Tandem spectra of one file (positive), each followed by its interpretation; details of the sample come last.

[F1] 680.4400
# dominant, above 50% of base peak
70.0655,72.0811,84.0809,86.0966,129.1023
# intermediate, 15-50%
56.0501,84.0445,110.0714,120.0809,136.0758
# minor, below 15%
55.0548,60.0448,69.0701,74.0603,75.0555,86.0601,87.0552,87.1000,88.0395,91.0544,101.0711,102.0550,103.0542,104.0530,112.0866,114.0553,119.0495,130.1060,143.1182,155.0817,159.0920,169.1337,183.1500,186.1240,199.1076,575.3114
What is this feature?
By mass alone: 136.0758 C8H10NO+, 129.1023 C6H13N2O+, 120.0809 C8H10N+, 110.0714 C5H8N3+, 102.0550 C4H8NO2+, 101.0711 C4H9N2O+, 86.0966 C5H12N+, 84.0809 C5H10N+, 84.0445 C4H6NO+, 74.0603 C3H8NO+, 72.0811 C4H10N+, 70.0655 C4H8N+, 60.0448 C2H6NO+, 56.0501 C3H6N+, 55.0548 C4H7+. Commonly read as 136.0758 (tyrosine immonium), 120.0809 (phenylalanine immonium), 110.0714 (histidine immonium), though other structures fit. Observed at 244 s.

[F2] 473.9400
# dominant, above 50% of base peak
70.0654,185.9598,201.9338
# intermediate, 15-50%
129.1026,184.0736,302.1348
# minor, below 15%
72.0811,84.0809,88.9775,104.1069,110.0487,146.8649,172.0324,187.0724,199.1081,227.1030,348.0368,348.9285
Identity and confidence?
By mass alone: 129.1026 C6H13N2O+, 84.0809 C5H10N+, 72.0811 C4H10N+, 70.0654 C4H8N+. Commonly read as 70.0654 (proline immonium), though other structures fit. Observed at 17 s.

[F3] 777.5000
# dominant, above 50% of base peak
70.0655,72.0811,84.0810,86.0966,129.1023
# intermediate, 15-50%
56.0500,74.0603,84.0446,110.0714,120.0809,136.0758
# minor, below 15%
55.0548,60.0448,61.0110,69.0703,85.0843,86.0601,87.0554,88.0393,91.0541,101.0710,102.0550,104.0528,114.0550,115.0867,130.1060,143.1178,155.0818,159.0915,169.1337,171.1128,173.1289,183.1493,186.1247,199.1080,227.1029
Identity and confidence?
By mass alone: 169.1337 C9H17N2O+, 159.0915 C10H11N2+, 136.0758 C8H10NO+, 129.1023 C6H13N2O+, 120.0809 C8H10N+, 114.0550 C5H8NO2+, 110.0714 C5H8N3+, 102.0550 C4H8NO2+, 101.0710 C4H9N2O+, 91.0541 C7H7+, 87.0554 C3H7N2O+, 86.0966 C5H12N+, 86.0601 C4H8NO+, 84.0810 C5H10N+, 84.0446 C4H6NO+, 74.0603 C3H8NO+, 72.0811 C4H10N+, 70.0655 C4H8N+, 69.0703 C5H9+, 60.0448 C2H6NO+, 56.0500 C3H6N+, 55.0548 C4H7+. Commonly read as 136.0758 (tyrosine immonium), 120.0809 (phenylalanine immonium), 110.0714 (histidine immonium), though other structures fit. Observed at 245 s.

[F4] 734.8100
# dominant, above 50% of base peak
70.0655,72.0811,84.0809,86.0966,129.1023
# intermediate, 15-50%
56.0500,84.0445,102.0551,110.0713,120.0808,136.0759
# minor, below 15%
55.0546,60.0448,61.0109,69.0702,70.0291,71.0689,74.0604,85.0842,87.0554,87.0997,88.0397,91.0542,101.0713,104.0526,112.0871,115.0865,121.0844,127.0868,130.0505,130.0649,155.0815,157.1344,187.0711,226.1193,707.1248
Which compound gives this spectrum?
Formula candidates: C50H104NO+, score 0.39. By mass alone: 155.0815 C7H11N2O2+, 136.0759 C8H10NO+, 129.1023 C6H13N2O+, 120.0808 C8H10N+, 115.0865 C5H11N2O+, 110.0713 C5H8N3+, 102.0551 C4H8NO2+, 101.0713 C4H9N2O+, 91.0542 C7H7+, 87.0554 C3H7N2O+, 86.0966 C5H12N+, 84.0809 C5H10N+, 84.0445 C4H6NO+, 74.0604 C3H8NO+, 72.0811 C4H10N+, 70.0655 C4H8N+, 69.0702 C5H9+, 60.0448 C2H6NO+, 56.0500 C3H6N+, 55.0546 C4H7+. Commonly read as 136.0759 (tyrosine immonium), 120.0808 (phenylalanine immonium), 110.0713 (histidine immonium), though other structures fit. Observed at 246 s.

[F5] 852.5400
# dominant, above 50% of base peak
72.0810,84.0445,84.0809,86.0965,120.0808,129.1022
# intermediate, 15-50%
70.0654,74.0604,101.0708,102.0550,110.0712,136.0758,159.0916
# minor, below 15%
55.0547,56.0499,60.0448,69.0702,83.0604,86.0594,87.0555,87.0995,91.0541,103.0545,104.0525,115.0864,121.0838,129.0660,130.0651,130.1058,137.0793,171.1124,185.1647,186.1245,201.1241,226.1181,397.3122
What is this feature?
By mass alone: 159.0916 C10H11N2+, 136.0758 C8H10NO+, 130.0651 C9H8N+, 120.0808 C8H10N+, 110.0712 C5H8N3+, 102.0550 C4H8NO2+, 101.0708 C4H9N2O+, 87.0555 C3H7N2O+, 86.0965 C5H12N+, 84.0809 C5H10N+, 84.0445 C4H6NO+, 74.0604 C3H8NO+, 72.0810 C4H10N+, 70.0654 C4H8N+, 60.0448 C2H6NO+, 56.0499 C3H6N+, 55.0547 C4H7+. Commonly read as 159.0916 (tryptophan immonium), 136.0758 (tyrosine immonium), 120.0808 (phenylalanine immonium), though other structures fit. Observed at 239 s.

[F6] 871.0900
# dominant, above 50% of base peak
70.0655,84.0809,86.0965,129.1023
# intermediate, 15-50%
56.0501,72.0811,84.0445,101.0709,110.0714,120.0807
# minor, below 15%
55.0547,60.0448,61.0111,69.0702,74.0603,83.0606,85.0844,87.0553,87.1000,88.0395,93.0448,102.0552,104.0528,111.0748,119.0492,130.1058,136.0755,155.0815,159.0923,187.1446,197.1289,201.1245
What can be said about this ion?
By mass alone: 129.1023 C6H13N2O+, 120.0807 C8H10N+, 110.0714 C5H8N3+, 102.0552 C4H8NO2+, 101.0709 C4H9N2O+, 87.0553 C3H7N2O+, 86.0965 C5H12N+, 84.0809 C5H10N+, 84.0445 C4H6NO+, 74.0603 C3H8NO+, 72.0811 C4H10N+, 70.0655 C4H8N+, 60.0448 C2H6NO+, 56.0501 C3H6N+. Commonly read as 120.0807 (phenylalanine immonium), 110.0714 (histidine immonium), 86.0965 (leucine or isoleucine immonium), though other structures fit. Observed at 242 s.

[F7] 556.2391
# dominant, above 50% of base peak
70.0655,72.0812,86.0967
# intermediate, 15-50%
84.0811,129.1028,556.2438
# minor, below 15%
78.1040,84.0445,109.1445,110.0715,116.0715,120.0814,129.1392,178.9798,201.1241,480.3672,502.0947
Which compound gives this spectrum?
Ion formula probably C21H43NNaO12S+. Another ion of the same compound would help confirm this. Confidence 0.60. Observed at 183 s.
Peak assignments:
- m/z 556.2438 C21H43NNaO12S+ precursor
- m/z 120.0814 C8H10N+
- m/z 116.0715 C5H10NO2+
- m/z 86.0967 C5H12N+
- m/z 84.0811 C5H10N+
- m/z 84.0445 C4H6NO+
- m/z 72.0812 C4H10N+
- m/z 70.0655 C4H8N+

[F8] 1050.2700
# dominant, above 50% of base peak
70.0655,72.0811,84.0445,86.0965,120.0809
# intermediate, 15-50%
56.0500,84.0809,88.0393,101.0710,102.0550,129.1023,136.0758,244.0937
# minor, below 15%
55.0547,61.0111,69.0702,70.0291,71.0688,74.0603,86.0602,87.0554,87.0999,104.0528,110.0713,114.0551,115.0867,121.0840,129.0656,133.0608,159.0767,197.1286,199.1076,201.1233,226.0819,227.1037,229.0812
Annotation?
By mass alone: 159.0767 C6H11N2O3+, 136.0758 C8H10NO+, 129.1023 C6H13N2O+, 129.0656 C5H9N2O2+, 120.0809 C8H10N+, 114.0551 C5H8NO2+, 110.0713 C5H8N3+, 102.0550 C4H8NO2+, 101.0710 C4H9N2O+, 88.0393 C3H6NO2+, 87.0554 C3H7N2O+, 86.0965 C5H12N+, 84.0809 C5H10N+, 84.0445 C4H6NO+, 74.0603 C3H8NO+, 72.0811 C4H10N+, 70.0655 C4H8N+, 70.0291 C3H4NO+, 69.0702 C5H9+, 56.0500 C3H6N+, 55.0547 C4H7+. Commonly read as 136.0758 (tyrosine immonium), 120.0809 (phenylalanine immonium), 86.0965 (leucine or isoleucine immonium), though other structures fit. Observed at 294 s.

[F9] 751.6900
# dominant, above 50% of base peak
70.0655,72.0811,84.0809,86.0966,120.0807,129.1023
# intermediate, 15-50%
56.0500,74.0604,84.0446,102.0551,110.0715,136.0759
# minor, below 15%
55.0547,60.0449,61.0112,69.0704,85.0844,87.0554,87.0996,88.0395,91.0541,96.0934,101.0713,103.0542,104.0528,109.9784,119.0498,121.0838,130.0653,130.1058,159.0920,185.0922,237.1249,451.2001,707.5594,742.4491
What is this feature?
Formula candidates: C46H91N2O5+, score 0.13. By mass alone: 159.0920 C10H11N2+, 136.0759 C8H10NO+, 129.1023 C6H13N2O+, 120.0807 C8H10N+, 110.0715 C5H8N3+, 102.0551 C4H8NO2+, 101.0713 C4H9N2O+, 88.0395 C3H6NO2+, 87.0554 C3H7N2O+, 86.0966 C5H12N+, 84.0809 C5H10N+, 84.0446 C4H6NO+, 74.0604 C3H8NO+, 72.0811 C4H10N+, 70.0655 C4H8N+, 60.0449 C2H6NO+, 56.0500 C3H6N+, 55.0547 C4H7+. Commonly read as 136.0759 (tyrosine immonium), 120.0807 (phenylalanine immonium), 110.0715 (histidine immonium), though other structures fit. Observed at 231 s.

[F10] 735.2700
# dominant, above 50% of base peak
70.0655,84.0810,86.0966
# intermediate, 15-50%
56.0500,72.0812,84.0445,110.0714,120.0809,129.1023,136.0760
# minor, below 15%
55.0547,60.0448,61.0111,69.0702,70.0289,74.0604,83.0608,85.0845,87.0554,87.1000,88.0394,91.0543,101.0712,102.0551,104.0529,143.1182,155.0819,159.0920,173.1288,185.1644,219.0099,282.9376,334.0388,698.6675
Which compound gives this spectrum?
By mass alone: 136.0760 C8H10NO+, 129.1023 C6H13N2O+, 120.0809 C8H10N+, 110.0714 C5H8N3+, 102.0551 C4H8NO2+, 101.0712 C4H9N2O+, 86.0966 C5H12N+, 84.0810 C5H10N+, 84.0445 C4H6NO+, 74.0604 C3H8NO+, 72.0812 C4H10N+, 70.0655 C4H8N+, 69.0702 C5H9+, 60.0448 C2H6NO+, 56.0500 C3H6N+, 55.0547 C4H7+. Commonly read as 136.0760 (tyrosine immonium), 120.0809 (phenylalanine immonium), 110.0714 (histidine immonium), though other structures fit. Observed at 301 s.

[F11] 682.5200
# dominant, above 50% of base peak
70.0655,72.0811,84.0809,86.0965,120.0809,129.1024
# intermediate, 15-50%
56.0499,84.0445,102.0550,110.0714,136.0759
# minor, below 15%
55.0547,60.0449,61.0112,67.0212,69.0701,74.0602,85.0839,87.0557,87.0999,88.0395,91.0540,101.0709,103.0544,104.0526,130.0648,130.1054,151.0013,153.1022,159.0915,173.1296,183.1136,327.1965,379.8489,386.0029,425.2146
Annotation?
By mass alone: 159.0915 C10H11N2+, 136.0759 C8H10NO+, 129.1024 C6H13N2O+, 120.0809 C8H10N+, 110.0714 C5H8N3+, 102.0550 C4H8NO2+, 101.0709 C4H9N2O+, 87.0557 C3H7N2O+, 86.0965 C5H12N+, 84.0809 C5H10N+, 84.0445 C4H6NO+, 74.0602 C3H8NO+, 72.0811 C4H10N+, 70.0655 C4H8N+, 60.0449 C2H6NO+, 56.0499 C3H6N+, 55.0547 C4H7+. Commonly read as 136.0759 (tyrosine immonium), 120.0809 (phenylalanine immonium), 110.0714 (histidine immonium), though other structures fit. Observed at 234 s.

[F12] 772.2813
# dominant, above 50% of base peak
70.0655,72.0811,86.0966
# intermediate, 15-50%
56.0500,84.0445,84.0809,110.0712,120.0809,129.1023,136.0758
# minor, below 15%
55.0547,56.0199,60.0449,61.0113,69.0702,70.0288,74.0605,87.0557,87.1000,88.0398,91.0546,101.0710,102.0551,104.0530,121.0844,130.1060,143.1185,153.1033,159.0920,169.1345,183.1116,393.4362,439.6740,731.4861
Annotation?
By mass alone: 159.0920 C10H11N2+, 136.0758 C8H10NO+, 129.1023 C6H13N2O+, 120.0809 C8H10N+, 110.0712 C5H8N3+, 102.0551 C4H8NO2+, 101.0710 C4H9N2O+, 87.0557 C3H7N2O+, 86.0966 C5H12N+, 84.0809 C5H10N+, 84.0445 C4H6NO+, 74.0605 C3H8NO+, 72.0811 C4H10N+, 70.0655 C4H8N+, 69.0702 C5H9+, 60.0449 C2H6NO+, 56.0500 C3H6N+, 55.0547 C4H7+. Commonly read as 136.0758 (tyrosine immonium), 120.0809 (phenylalanine immonium), 110.0712 (histidine immonium), though other structures fit. Observed at 326 s.

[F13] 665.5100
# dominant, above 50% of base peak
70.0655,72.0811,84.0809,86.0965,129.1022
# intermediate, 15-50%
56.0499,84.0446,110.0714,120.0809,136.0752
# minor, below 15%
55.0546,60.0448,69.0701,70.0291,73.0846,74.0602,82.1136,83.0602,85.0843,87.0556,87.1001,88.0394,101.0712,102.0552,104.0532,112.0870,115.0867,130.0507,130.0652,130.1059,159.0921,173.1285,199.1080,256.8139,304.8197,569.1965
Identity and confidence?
Formula candidates: C38H69N2O7+, score 0.56. Under C38H69N2O7+: main product ions: 173.1285 C8H17N2O2+, 136.0752 C8H10NO+, 129.1022 C6H13N2O+, 120.0809 C8H10N+, 102.0552 C4H8NO2+, 101.0712 C4H9N2O+, 88.0394 C3H6NO2+, 87.0556 C3H7N2O+, 86.0965 C5H12N+, 84.0809 C5H10N+, 84.0446 C4H6NO+, 74.0602 C3H8NO+, 72.0811 C4H10N+, 70.0655 C4H8N+, 70.0291 C3H4NO+, 60.0448 C2H6NO+, 56.0499 C3H6N+, 55.0546 C4H7+. Observed at 228 s.

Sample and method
Source: Mus musculus
MS platform: Q Exactive
Study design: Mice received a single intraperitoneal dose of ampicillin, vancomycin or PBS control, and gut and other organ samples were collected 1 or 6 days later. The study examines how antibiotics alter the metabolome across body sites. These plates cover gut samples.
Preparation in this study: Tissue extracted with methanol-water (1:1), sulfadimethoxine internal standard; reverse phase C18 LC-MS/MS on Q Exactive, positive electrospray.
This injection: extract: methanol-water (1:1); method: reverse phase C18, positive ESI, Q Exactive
Title: ABX 3D Mouse Plates 1-16
Keywords: 3DMouse
